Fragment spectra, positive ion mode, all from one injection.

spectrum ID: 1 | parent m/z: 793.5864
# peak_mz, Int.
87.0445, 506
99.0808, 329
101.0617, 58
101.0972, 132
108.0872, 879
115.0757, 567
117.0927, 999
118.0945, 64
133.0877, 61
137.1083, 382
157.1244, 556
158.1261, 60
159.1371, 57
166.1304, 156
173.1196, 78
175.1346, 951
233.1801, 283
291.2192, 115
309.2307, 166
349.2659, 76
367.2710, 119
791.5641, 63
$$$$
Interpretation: Fragments with one fitting formula: 157.1244 C9H17O2+, 137.1083 C8H13N2+, 101.0617 C5H9O2+, 87.0445 C4H7O2+. RT 595 s.

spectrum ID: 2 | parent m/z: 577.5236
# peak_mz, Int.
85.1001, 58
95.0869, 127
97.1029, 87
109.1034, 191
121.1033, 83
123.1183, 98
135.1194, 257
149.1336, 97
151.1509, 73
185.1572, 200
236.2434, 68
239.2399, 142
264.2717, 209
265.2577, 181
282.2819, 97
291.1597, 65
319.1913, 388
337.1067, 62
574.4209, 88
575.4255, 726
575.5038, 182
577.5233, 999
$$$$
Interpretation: Composition C37H69O4+; not identified further. This scan alone may not settle the call. Much of the strong signal is not assigned to this ion. RT 597 s.

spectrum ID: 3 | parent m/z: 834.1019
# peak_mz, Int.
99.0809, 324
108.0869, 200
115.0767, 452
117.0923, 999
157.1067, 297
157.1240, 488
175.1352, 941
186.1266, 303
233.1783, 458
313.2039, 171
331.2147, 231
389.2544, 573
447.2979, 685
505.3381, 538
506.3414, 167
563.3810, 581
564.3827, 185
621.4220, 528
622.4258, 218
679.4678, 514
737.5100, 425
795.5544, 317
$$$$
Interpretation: Unknown. RT 604 s.

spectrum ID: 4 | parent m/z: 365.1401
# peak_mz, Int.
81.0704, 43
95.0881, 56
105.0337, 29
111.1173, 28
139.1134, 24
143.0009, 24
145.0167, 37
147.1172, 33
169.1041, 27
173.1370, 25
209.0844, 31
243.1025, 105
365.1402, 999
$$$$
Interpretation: Tentative composition C20H22NaO5+. This scan alone may not settle the call. RT 593 s.
Peaks: 81.0704 C6H9+ | 105.0337 C7H5O+ | 111.1173 C8H15+ | 139.1134 C9H15O+ | 147.1172 C11H15+ | 365.1402 C20H22NaO5+ precursor

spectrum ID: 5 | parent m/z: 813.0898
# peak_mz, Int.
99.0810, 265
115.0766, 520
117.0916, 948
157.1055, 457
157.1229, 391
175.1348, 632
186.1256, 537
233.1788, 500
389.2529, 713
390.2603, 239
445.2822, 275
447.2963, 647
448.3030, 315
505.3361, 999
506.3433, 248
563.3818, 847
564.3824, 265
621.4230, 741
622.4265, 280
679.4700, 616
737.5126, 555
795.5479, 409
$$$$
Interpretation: Unassigned. RT 595 s.

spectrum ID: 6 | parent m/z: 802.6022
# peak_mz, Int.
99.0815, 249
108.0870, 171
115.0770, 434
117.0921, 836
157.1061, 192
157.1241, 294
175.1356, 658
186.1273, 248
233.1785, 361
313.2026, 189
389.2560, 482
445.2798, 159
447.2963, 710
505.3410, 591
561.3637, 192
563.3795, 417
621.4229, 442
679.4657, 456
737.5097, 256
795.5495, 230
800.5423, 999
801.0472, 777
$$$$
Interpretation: Unassigned. RT 595 s.

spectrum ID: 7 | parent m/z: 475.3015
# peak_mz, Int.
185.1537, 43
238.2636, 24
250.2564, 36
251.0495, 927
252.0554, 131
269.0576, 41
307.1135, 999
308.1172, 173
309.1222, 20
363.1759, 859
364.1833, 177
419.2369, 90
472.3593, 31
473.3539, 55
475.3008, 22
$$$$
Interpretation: C28H44O4P+; most likely C28H43O4P as [M+H]+. No structure assigned. Class: Organic phosphoric acids and derivatives. RT 602 s.
Ranked candidates for C28H43O4P [M+H]+: bis(2,4-ditert-butylphenyl) hydrogen phosphate, CC(C)(C)c1ccc(OP(=O)(O)Oc2ccc(C(C)(C)C)cc2C(C)(C)C)c(C(C)(C)C)c1: 0.30 | bis(2,6-ditert-butylphenyl) hydrogen phosphate, CC(C)(C)c1cccc(C(C)(C)C)c1OP(=O)(O)Oc1c(C(C)(C)C)cccc1C(C)(C)C: 0.07 | CC(C)(C)CC(C)(C)c1ccc(OP(=O)(O)Oc2ccc(C(C)(C)CC(C)(C)C)cc2)cc1: 0.04 | bis(3,5-ditert-butylphenyl) hydrogen phosphate, CC(C)(C)c1cc(OP(=O)(O)Oc2cc(C(C)(C)C)cc(C(C)(C)C)c2)cc(C(C)(C)C)c1: 0.03 | something else: 0.56
Peaks: 307.1135 C16H20O4P+ | 363.1759 C20H28O4P+ | 419.2369 C24H36O4P+ | 475.3008 C28H44O4P+ precursor

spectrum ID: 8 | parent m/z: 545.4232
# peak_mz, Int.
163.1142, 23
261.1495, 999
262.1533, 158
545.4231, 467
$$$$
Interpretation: C32H58NaO5+; most likely C32H58O5 as [M+Na]+. No structure assigned. RT 592 s.
Ranked candidates for C32H58O5 [M+Na]+: CCCCCCCCCCCCCCCCCC(=O)OC1CCC(C)C23OC(C)C(CC(O)C12C)C3O (in silico): 0.04 | CCCCCCCCCCCCCCCCCC(=O)OC1CCC(O)C2CC(=O)OC(C)CCCCC12 (in silico): 0.03 | CCCCCCCCCCCCCCCCCOC1OC2OC3(C)CCC4C(C)CCC(C1C)C24OO3 (in silico): 0.03 | something else: 0.90

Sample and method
Organism or sample type: Homo sapiens
Mass spectrometer: maXis
Study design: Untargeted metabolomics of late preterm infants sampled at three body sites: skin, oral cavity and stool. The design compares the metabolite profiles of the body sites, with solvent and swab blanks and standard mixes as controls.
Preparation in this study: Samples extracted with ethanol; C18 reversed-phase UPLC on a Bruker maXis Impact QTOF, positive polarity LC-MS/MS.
Material: feces
Clinical group: healthy late preterm infant
Method: C18 RP-UPLC maXis Impact positive mode
